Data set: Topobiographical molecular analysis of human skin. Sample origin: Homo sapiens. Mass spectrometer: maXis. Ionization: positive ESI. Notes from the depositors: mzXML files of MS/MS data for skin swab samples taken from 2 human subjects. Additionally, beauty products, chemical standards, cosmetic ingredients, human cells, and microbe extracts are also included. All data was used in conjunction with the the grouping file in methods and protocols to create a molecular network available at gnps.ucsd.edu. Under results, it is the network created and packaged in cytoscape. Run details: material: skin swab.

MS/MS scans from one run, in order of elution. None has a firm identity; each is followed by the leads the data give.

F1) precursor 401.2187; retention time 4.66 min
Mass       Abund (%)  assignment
101.057    3
102.065    1
106.072    1
111.043    5          C6H7O2+
112.047    1
129.054    5          C6H9O3+
130.057    1
155.105    1
165.092    1
183.100    2          C10H15O3+
184.106    1
201.111    23         C10H17O4+
202.113    3
203.116    1
219.120    1
227.125    1          C12H19O4+
255.158    3          C14H23O4+
256.157    1
265.122    1
273.167    6          C14H25O5+
274.170    1
329.160    1
383.196    1
399.237    2
399.299    1
401.216    100        C20H33O8+ (precursor)
Call: Tentative composition C20H33O8+. Class: Carboxylic acids and derivatives.

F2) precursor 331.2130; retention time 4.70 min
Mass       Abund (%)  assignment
97.103     8
105.032    19         C7H5O+
105.065    9
125.096    14         C8H13O+
126.090    6
143.108    6
149.059    100        C9H9O2+
150.061    11
171.100    37         C9H15O3+
187.096    6          C9H15O4+
189.111    26         C9H17O4+
195.173    6          C13H23O+
216.118    7
217.172    6
228.103    8
244.185    6
251.062    6
253.060    10
255.075    6
261.180    10
279.197    45
280.194    7
291.888    6
295.193    9
295.223    7
313.197    15         C17H29O5+ (loss of H2O)
316.219    6
329.021    7
Call: Tentative composition C17H31O6+. A better scan would help confirm this.

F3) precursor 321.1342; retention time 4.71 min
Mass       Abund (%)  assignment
105.032    45         C7H5O+
117.071    5          C9H9+
123.046    6
127.038    5          C6H7O3+
128.035    4
131.106    4
145.048    6          C6H9O4+
161.098    6
165.089    6          C10H13O2+
177.090    100        C11H13O2+
178.094    13
179.102    8
187.982    4
195.095    6
199.095    55         C10H15O4+
200.099    10
201.122    4
212.066    5
218.148    5
221.109    4
223.080    5
251.112    4
278.028    5
295.103    4
295.339    4
301.200    6
319.150    6
319.185    4
Call: Tentative composition C17H21O6+.

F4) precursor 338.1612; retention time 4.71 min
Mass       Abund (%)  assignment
105.032    24         C7H5O+
106.039    4
107.084    4
123.042    5          C7H7O2+
127.035    3
137.092    3
145.051    4
161.092    3
176.064    3
177.091    100        C11H13O2+
178.093    14
179.097    4
179.104    3
195.056    3
195.098    4
199.095    75         C10H15O4+
200.099    10
209.083    3
210.162    3
213.124    4
224.089    3
243.108    3
247.166    3
319.145    3
319.185    3
321.131    10         C17H21O6+ (loss of NH3)
322.133    5
336.219    4
Call: C17H24NO6+; most likely C17H20O6 as [M+NH4]+. No structure assigned.

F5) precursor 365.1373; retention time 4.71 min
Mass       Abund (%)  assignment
105.032    10
107.084    2
129.053    2
132.101    1
149.058    29         C9H9O2+
150.006    1
150.064    3
154.027    2
177.085    2
199.114    1
201.109    3
202.109    2
203.123    1
208.081    1
212.060    1
227.118    2
245.139    3
248.131    1
251.048    1
254.120    1
255.110    1
274.085    2
277.137    2
322.119    3
349.202    2
363.175    2
363.218    2
365.136    100        C20H22NaO5+ (precursor)
Call: Tentative composition C20H22NaO5+. This ion alone may not settle the call.

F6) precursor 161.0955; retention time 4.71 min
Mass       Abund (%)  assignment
89.035     3
91.053     4          C7H7+ (loss of C4H6O)
103.056    4          C8H7+ (loss of C3H6O)
105.032    18         C7H5O+ (loss of C4H8)
105.070    4          C8H9+ (loss of C3H4O)
107.088    2
115.054    12         C9H7+ (loss of C2H6O)
116.058    2
117.070    7          C9H9+ (loss of C2H4O)
118.075    1
119.082    2
131.029    2
131.081    2
132.087    2
133.099    2          C10H13+ (loss of CO)
137.055    2
146.069    3
147.074    2
147.980    2
151.115    3
159.134    2
161.095    100        C11H13O+ (precursor)
Call: Tentative composition C11H13O+.
Chance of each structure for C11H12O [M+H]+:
0.30 CC1(C)CC(=O)c2ccccc21
0.05 4,7-dimethyl-2,3-dihydroinden-1-one, Cc1ccc(C)c2c1CCC2=O
0.03 3,4,5-trimethylbicyclo[4.2.0]octa-1(6),2,4-trien-7-one, Cc1cc2c(c(C)c1C)C(=O)C2
0.62 none of these

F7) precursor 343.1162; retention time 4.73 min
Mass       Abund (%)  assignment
101.059    4          C5H9O2+
105.032    34         C7H5O+
106.036    9
111.044    4
127.077    5
155.110    4
163.074    100        C10H11O2+
164.076    7
165.078    4
177.088    10         C11H13O2+
179.094    4
183.073    5
183.140    4
197.113    6
209.113    5
241.094    5
243.107    4
247.086    4
247.211    4
271.082    4
273.175    5
294.110    4
299.075    5
323.122    4
327.076    8
327.231    5
341.190    7
343.115    58         C19H19O6+ (precursor)
Call: [M+H]+ of C19H18O6; a weak lead is Scutellarein tetramethyl ether, COc1ccc(-c2cc(=O)c3c(OC)c(OC)c(OC)cc3o2)cc1 or something close to it. A better scan would help confirm this.
Chance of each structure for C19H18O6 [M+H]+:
0.21 Scutellarein tetramethyl ether, COc1ccc(-c2cc(=O)c3c(OC)c(OC)c(OC)cc3o2)cc1
0.08 6-Demethoxytangeretin, COc1ccc(-c2cc(=O)c3c(OC)cc(OC)c(OC)c3o2)cc1
0.04 6,7,8-trimethoxy-2-(4-methoxyphenyl)chromen-4-one, COc1ccc(-c2cc(=O)c3cc(OC)c(OC)c(OC)c3o2)cc1
0.67 none of these

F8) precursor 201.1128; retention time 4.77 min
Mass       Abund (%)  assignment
101.058    13         C5H9O2+
111.042    31         C6H7O2+ (loss of C4H10O2)
112.047    4
113.049    4
117.054    5          C5H9O3+ (loss of C5H8O)
120.997    4
129.054    36         C6H9O3+ (loss of C4H8O)
130.058    7
137.092    3
139.007    6
147.063    3          C6H11O4+ (loss of C4H6)
155.012    3
155.107    5          C9H15O2+ (loss of CH2O2)
158.963    3
159.029    3
161.096    6
163.149    4
164.039    5
165.046    3
167.002    6
172.035    4
179.009    4
181.088    4
183.104    5
197.010    4
199.062    4
199.102    4
201.111    100        C10H17O4+ (precursor)
Call: Tentative composition C10H17O4+.

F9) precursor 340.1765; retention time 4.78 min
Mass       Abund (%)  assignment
105.032    19         C7H5O+
106.035    2
111.043    3
123.043    4          C7H7O2+
129.052    1
133.101    1
135.116    1
139.109    2
141.019    2
155.111    2
163.075    18         C10H11O2+
169.122    1
177.090    100        C11H13O2+
177.153    1
178.093    9
179.098    3
190.178    1
195.102    2
196.100    1
199.030    1
201.111    13         C10H17O4+
202.114    3
205.097    1
209.045    2
299.240    1
302.163    1
337.105    2
338.106    11
Call: C17H26NO6+; most likely C17H22O6 as [M+NH4]+. No structure assigned.

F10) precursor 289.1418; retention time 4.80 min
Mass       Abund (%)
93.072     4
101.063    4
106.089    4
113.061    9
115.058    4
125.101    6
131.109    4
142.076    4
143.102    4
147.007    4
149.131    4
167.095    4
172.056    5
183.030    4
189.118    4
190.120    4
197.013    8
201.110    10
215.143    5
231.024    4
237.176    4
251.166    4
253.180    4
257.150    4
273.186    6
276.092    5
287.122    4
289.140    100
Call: Tentative composition C15H22NaO4+. This ion alone may not settle the call.

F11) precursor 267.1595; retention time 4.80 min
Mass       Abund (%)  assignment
105.033    15         C7H5O+
107.084    5          C8H11+
117.002    5
123.046    5
133.101    5          C10H13+
146.090    5
149.061    5          C9H9O2+
158.037    5
163.078    6
165.084    4
177.090    100        C11H13O2+ (loss of C4H10O2)
178.094    19
179.092    5
191.111    5
205.125    5
207.144    4
209.117    5          C12H17O3+ (loss of C3H6O)
210.102    4
215.134    5
217.113    5
221.189    5
243.931    5
246.065    5
247.067    4
248.168    4
249.043    5
251.128    5          C14H19O4+ (loss of CH4)
267.156    35         C15H23O4+ (precursor)
Call: Tentative composition C15H23O4+.

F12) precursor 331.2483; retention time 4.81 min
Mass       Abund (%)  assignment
95.089     7
105.033    19         C7H5O+
109.097    9
113.094    10         C7H13O+
120.920    7
127.110    7          C8H15O+
138.034    7
143.109    8
149.059    100        C9H9O2+
150.060    13
151.114    9
166.129    7
169.119    7
183.142    10
185.118    7
193.114    7
195.136    8
201.167    8
205.154    7
209.109    7
211.132    8
252.247    8
277.214    24         C18H29O2+ (loss of 3 H2O)
279.235    7
295.228    28         C18H31O3+ (loss of 2 H2O)
296.036    7
296.229    9
315.114    10
Call: [M+H]+ of C18H34O5; best candidate, uncertain: 9-(9-hydroxynonoxy)-9-oxononanoic acid, O=C(O)CCCCCCCC(=O)OCCCCCCCCCO. A better scan would help confirm this.
Chance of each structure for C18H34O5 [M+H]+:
0.56 9-(9-hydroxynonoxy)-9-oxononanoic acid, O=C(O)CCCCCCCC(=O)OCCCCCCCCCO
0.44 none of these

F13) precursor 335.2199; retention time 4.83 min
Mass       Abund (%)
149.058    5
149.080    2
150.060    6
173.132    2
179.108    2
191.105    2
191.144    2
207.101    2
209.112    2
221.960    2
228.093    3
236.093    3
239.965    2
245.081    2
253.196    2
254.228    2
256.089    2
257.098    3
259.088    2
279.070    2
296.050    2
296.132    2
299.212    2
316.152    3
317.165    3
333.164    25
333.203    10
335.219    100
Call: Tentative composition C20H31O4+. A better scan would help confirm this.

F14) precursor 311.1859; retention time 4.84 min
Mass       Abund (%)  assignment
95.047     10         C6H7O+
135.114    13
149.094    13         C10H13O+
155.064    11
167.109    10
174.133    13
177.090    22         C11H13O2+
181.048    12         C9H9O4+
187.054    9
191.102    11
191.145    14
193.121    11         C12H17O2+
200.055    11
209.114    68         C12H17O3+
210.119    17
223.076    10
232.089    9
237.110    100        C13H17O4+ (loss of C4H10O)
238.114    13
238.146    11
239.114    13
255.120    51         C13H19O5+ (loss of C4H8)
265.215    9
275.203    20
277.170    14
277.214    14
293.173    21         C17H25O4+ (loss of H2O)
309.201    13
Call: Tentative composition C17H27O5+.

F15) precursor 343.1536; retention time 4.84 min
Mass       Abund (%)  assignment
99.045     8          C5H7O2+
105.033    51         C7H5O+
105.071    8
106.031    7
107.053    8
124.118    7
125.056    8
128.105    7
132.080    7
151.146    8
163.074    100        C10H11O2+
164.078    12
165.084    9
171.102    8          C9H15O3+
173.093    8
177.129    7
183.103    8          C10H15O3+
195.139    7          C12H19O2+
199.114    7
207.104    8
221.151    7
228.180    8
229.160    7
285.120    8
287.010    8
293.204    12
309.198    7
327.125    9          C19H19O5+ (loss of CH4)
Call: Likely Di(propylene glycol) dibenzoate, CC(COCC(C)OC(=O)c1ccccc1)OC(=O)c1ccccc1 or a close isomer (C20H22O5, [M+H]+).
Chance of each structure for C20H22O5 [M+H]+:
0.43 Di(propylene glycol) dibenzoate, CC(COCC(C)OC(=O)c1ccccc1)OC(=O)c1ccccc1
0.09 3-(3-benzoyloxypropoxy)propyl benzoate, O=C(OCCCOCCCOC(=O)c1ccccc1)c1ccccc1
0.07 2-(2-benzoyloxypropoxy)propyl benzoate, CC(COC(=O)c1ccccc1)OCC(C)OC(=O)c1ccccc1
0.41 none of these

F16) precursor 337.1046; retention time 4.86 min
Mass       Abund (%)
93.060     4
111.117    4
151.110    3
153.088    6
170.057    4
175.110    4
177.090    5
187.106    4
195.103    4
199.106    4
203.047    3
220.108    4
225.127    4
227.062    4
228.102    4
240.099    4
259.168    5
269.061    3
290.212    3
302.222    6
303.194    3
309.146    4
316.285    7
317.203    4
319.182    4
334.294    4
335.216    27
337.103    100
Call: Tentative composition C18H18NaO5+. This ion alone may not settle the call.

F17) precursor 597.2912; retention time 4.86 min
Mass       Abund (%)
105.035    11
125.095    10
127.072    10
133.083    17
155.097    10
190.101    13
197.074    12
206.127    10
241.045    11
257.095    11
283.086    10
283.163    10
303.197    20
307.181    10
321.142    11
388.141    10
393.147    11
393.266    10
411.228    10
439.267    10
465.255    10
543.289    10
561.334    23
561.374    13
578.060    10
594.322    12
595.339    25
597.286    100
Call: Tentative composition C28H46NaO12+. This ion alone may not settle the call.

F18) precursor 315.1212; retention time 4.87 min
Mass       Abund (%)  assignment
105.033    22         C7H5O+
106.039    8
108.047    5
109.102    5          C8H13+
113.094    5          C7H13O+
125.052    5
129.093    5
132.096    5
149.059    100        C9H9O2+
150.062    25
151.063    11
160.997    5
173.120    8
177.090    58         C11H13O2+
178.095    8
179.149    5
193.150    5
195.102    5          C11H15O3+
203.135    6
230.143    5
233.189    5
239.160    6
249.054    5          C16H9O3+ (loss of C2H10O2)
275.161    5
278.239    5
295.193    7
313.160    20
315.119    80         C18H19O5+ (precursor)
Call: [M+H]+ of C18H18O5; a weak lead is Diethylene glycol dibenzoate, O=C(OCCOCCOC(=O)c1ccccc1)c1ccccc1 or something close to it. A better scan would help confirm this.
Chance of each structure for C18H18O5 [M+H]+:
0.28 Diethylene glycol dibenzoate, O=C(OCCOCCOC(=O)c1ccccc1)c1ccccc1
0.72 none of these

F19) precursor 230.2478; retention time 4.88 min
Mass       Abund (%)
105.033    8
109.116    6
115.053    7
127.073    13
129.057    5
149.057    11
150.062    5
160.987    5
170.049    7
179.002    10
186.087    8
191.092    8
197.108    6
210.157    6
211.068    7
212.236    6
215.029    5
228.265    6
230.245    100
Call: Tentative composition C14H32NO+. A better scan would help confirm this.
